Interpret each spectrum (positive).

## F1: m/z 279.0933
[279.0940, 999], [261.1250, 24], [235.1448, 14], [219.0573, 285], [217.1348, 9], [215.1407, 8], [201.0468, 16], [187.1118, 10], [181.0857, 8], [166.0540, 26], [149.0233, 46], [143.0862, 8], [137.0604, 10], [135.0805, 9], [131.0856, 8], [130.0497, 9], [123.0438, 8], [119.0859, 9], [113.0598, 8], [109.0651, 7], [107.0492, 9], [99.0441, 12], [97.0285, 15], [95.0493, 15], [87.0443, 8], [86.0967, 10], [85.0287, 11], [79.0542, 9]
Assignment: Best ion formula, uncertain: C18H16OP+. Observed at 1.0 min.

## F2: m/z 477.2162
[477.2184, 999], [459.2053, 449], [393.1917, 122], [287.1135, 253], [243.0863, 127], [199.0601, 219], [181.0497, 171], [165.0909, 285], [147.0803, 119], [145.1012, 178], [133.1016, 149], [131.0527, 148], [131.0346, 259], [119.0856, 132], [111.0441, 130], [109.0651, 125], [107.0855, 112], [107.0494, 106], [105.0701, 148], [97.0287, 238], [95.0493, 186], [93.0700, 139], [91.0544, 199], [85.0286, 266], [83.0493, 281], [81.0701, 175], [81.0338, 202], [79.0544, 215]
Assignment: Mass differences fit H2O to 459.2053. Low-mass fragments fit 147.0803 C10H11O+, 119.0856 C9H11+, 111.0441 C6H7O2+, 109.0651 C7H9O+, 107.0855 C8H11+, 107.0494 C7H7O+, 105.0701 C8H9+, 97.0287 C5H5O2+, 95.0493 C6H7O+, 93.0700 C7H9+, 91.0544 C7H7+, 85.0286 C4H5O2+, 83.0493 C5H7O+, 81.0701 C6H9+, 81.0338 C5H5O+, 79.0544 C6H7+. Tentative formulas, best first: C17H34N4NaO10+ (score 0.19, explains 96%); C23H33N4O5S+ (score 0.16, explains 94%). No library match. Observed at 1.0 min.

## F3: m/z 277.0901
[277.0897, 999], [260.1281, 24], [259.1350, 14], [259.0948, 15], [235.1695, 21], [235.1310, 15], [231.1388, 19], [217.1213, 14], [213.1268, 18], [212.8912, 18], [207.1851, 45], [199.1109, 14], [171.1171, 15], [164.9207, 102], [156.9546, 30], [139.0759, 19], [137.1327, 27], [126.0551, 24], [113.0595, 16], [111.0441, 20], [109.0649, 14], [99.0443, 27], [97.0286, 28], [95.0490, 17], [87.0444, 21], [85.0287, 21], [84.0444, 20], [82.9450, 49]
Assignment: Low-mass fragments fit 171.1171 C13H15+, 139.0759 C8H11O2+, 126.0551 C6H8NO2+, 113.0595 C6H9O2+, 111.0441 C6H7O2+, 109.0649 C7H9O+, 99.0443 C5H7O2+, 97.0286 C5H5O2+, 95.0490 C6H7O+, 87.0444 C4H7O2+, 85.0287 C4H5O2+, 84.0444 C4H6NO+. No confident formula. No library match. Observed at 0.7 min.

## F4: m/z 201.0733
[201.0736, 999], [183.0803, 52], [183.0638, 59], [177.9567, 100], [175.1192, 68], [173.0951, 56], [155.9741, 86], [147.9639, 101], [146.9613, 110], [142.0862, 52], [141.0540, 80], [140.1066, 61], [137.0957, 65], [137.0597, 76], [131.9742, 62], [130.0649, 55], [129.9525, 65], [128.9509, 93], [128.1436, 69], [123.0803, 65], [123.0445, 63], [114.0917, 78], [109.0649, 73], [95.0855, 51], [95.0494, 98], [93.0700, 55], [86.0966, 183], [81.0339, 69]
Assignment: Mass differences fit H2O to 183.0638. No confident formula. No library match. Observed at 1.3 min.

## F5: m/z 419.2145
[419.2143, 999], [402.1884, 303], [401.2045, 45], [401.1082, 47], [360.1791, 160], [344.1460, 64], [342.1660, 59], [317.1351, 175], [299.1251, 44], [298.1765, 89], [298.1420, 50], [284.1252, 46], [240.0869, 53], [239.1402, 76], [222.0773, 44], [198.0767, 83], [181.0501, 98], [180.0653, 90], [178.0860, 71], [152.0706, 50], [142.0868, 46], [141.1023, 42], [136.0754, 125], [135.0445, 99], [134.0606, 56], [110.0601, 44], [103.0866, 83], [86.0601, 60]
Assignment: Likely calcium adduct ion: CaC14H36N4O6Na+. Estimated probability 0.56. Observed at 0.9 min.

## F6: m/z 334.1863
[302.1231, 31], [160.0970, 999] [C7H14NO3+]
Assignment: Best ion formula, uncertain: C15H28NO7+. A better scan would help confirm this. Estimated probability 0.88. Observed at 1.2 min.

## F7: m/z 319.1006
[319.0993, 999] [C11H20NaO9+ (precursor)], [301.1439, 30], [301.0891, 31] [C11H18NaO8+], [287.1233, 12], [287.0735, 33] [C10H16NaO8+], [283.1327, 16], [260.1152, 12], [259.1321, 11], [227.1041, 16], [203.1069, 11], [187.0579, 72] [C6H12NaO5+], [177.0902, 12], [175.1119, 11], [173.0423, 65] [C5H10NaO5+], [171.1169, 14], [169.0471, 18] [C6H10NaO4+], [159.1171, 13], [159.0798, 11] [C11H11O+], [135.0802, 12] [C9H11O+], [125.0600, 13] [C7H9O2+], [111.0440, 21] [C6H7O2+], [105.0697, 13] [C8H9+], [99.0443, 13] [C5H7O2+], [97.0646, 14] [C6H9O+], [97.0287, 21] [C5H5O2+], [85.0286, 12] [C4H5O2+], [83.0493, 12] [C5H7O+], [81.0337, 18] [C5H5O+]
Assignment: Best ion formula, uncertain: C11H20NaO9+. A better scan would help confirm this. Estimated probability 0.89. Observed at 1.0 min.

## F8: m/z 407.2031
[407.2006, 349] [C17H31N2O9+ (precursor)], [389.1862, 38], [389.1397, 43], [389.0943, 50], [322.1497, 348] [C13H24NO8+], [286.1293, 46] [C13H20NO6+], [273.0933, 34], [259.1290, 129] [C11H19N2O5+], [248.1506, 58], [231.0847, 34], [217.1185, 755] [C9H17N2O4+], [206.1178, 44] [C12H16NO2+], [174.0765, 136] [C7H12NO4+], [164.1078, 41] [C10H14NO+], [159.0653, 89] [C7H11O4+], [138.0552, 46] [C7H8NO2+], [132.0657, 999] [C5H10NO3+], [128.0701, 43] [C6H10NO2+], [127.0394, 190] [C6H7O3+], [109.0285, 38], [100.0758, 150] [C5H10NO+], [99.0442, 66] [C5H7O2+], [98.0602, 43] [C5H8NO+], [97.0282, 40], [86.0601, 113] [C4H8NO+], [85.0287, 65] [C4H5O2+], [84.0448, 34], [81.0338, 52] [C5H5O+]
Assignment: Best ion formula, uncertain: C17H31N2O9+. A better scan would help confirm this. Estimated probability 0.72. Observed at 1.1 min.

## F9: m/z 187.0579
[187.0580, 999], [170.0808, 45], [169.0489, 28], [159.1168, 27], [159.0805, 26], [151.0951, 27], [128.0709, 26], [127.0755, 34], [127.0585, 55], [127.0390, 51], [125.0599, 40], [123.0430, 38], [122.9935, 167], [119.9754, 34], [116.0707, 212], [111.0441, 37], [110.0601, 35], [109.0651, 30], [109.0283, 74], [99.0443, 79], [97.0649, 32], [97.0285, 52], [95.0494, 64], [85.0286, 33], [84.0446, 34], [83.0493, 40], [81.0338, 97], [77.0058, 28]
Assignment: The ion is C6H12NaO5+. A better scan would help confirm this. Observed at 0.9 min.

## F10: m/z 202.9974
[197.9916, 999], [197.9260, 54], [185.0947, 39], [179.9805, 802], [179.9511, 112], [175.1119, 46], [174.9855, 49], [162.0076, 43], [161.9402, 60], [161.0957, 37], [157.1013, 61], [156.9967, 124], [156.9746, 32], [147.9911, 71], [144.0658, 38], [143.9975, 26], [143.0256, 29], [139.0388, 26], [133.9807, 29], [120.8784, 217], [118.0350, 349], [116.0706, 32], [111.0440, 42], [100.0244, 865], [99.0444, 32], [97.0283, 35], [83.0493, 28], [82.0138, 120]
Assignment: Likely magnesium adduct ion: MgC4H7N2O4S+. Estimated probability 0.50. Observed at 0.7 min.

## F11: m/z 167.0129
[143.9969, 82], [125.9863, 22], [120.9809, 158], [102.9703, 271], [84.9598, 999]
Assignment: Likely inorganic or metal-containing ion. Estimated probability 0.80. Observed at 1.1 min.

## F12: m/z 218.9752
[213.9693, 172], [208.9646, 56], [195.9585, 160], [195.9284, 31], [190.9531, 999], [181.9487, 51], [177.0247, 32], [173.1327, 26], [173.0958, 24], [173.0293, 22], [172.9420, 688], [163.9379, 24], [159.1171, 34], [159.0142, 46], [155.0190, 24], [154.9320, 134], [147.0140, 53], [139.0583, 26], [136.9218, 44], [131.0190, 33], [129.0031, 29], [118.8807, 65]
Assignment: Likely inorganic or metal-containing ion. Estimated probability 0.80. Observed at 0.7 min.

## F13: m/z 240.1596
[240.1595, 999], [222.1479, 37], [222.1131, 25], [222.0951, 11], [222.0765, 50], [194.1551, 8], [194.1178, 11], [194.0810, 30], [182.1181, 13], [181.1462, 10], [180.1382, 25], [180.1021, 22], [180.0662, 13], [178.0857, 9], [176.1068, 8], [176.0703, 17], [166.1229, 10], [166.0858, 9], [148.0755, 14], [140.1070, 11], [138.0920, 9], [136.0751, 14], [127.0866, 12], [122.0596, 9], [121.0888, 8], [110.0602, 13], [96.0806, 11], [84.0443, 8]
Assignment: Best ion formula, uncertain: C13H22NO3+. Observed at 1.1 min.

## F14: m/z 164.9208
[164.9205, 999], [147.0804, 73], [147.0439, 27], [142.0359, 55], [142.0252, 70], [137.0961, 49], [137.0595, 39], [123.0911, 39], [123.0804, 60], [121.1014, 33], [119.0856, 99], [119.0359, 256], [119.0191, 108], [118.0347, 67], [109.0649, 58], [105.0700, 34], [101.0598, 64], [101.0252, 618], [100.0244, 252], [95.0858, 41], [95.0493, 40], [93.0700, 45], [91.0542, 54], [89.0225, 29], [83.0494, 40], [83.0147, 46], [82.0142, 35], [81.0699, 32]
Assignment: No confident formula. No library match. Observed at 0.8 min.

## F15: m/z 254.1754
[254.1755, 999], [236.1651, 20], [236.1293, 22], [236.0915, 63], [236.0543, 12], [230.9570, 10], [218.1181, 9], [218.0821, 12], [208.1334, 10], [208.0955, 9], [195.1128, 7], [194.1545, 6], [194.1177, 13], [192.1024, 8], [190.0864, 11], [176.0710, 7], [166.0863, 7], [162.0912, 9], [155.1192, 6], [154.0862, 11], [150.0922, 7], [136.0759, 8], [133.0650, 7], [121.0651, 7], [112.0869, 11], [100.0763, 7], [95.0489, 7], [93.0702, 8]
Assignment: Best ion formula, uncertain: C14H24NO3+. A better scan would help confirm this. Observed at 1.5 min.

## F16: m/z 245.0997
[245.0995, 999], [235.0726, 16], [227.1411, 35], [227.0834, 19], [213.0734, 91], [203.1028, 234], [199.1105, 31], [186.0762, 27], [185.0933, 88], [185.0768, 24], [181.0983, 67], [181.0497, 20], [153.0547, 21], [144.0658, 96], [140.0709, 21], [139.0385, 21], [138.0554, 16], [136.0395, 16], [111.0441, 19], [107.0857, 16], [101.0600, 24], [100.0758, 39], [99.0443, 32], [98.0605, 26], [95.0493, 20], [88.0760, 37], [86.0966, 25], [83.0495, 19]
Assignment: Mass differences fit CH4O to 213.0734. Low-mass fragments fit 140.0709 C7H10NO2+, 138.0554 C7H8NO2+, 107.0857 C8H11+, 101.0600 C5H9O2+, 100.0758 C5H10NO+, 98.0605 C5H8NO+, 95.0493 C6H7O+, 88.0760 C4H10NO+, 86.0966 C5H12N+, 83.0495 C5H7O+. No confident formula. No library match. Observed at 1.5 min.

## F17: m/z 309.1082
[309.1082, 999] [C14H17N2O6+ (precursor)], [292.0819, 22] [C14H14NO6+], [291.1349, 260], [291.0978, 454] [C14H15N2O5+], [277.0821, 22] [C13H13N2O5+], [273.1175, 38], [273.0872, 415] [C14H13N2O4+], [263.1031, 38] [C13H15N2O4+], [255.0768, 78] [C14H11N2O3+], [247.1085, 39] [C13H15N2O3+], [245.0912, 44], [229.0976, 24] [C13H13N2O2+], [219.1134, 22] [C12H15N2O2+], [219.0772, 23] [C11H11N2O3+], [218.0670, 21] [C8H12NO6+], [179.0849, 179], [161.0737, 23], [153.0546, 27] [C8H9O3+], [124.1123, 46] [C8H14N+], [123.0796, 24] [C8H11O+], [122.0710, 80], [115.0867, 122] [C5H11N2O+], [109.0647, 25] [C7H9O+], [108.0477, 60], [95.0491, 26] [C6H7O+], [86.0603, 80] [C4H8NO+], [84.0443, 24] [C4H6NO+], [83.0497, 21] [C5H7O+]
Assignment: Ion C14H17N2O6+, likely [M+H]+ of C14H16N2O6; structure open. Estimated probability 0.78. Observed at 1.4 min.

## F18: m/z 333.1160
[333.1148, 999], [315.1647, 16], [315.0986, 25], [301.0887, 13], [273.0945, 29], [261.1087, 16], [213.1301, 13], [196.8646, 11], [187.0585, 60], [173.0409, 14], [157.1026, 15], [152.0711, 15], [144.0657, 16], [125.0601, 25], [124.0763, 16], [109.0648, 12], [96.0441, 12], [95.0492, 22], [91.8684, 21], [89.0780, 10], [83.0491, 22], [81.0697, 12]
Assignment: Best ion formula, uncertain: C12H22NaO9+. Observed at 1.1 min.

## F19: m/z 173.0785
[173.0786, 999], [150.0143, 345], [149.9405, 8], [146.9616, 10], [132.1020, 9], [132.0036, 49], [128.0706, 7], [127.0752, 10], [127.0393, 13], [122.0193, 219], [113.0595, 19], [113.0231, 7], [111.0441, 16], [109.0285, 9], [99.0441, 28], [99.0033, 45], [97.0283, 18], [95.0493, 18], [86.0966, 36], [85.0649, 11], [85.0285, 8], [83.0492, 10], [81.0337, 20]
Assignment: Low-mass fragments fit 99.0441 C5H7O2+, 97.0283 C5H5O2+. No confident formula. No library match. Observed at 1.0 min.

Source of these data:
Source given for the study: environmental samples
Mass spectrometer: Q Exactive
Sample: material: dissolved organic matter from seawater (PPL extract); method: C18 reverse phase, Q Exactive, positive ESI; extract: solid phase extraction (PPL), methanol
Title: Lab ETNP 2017 and 2018
Tags: DOM, marine metabolomes
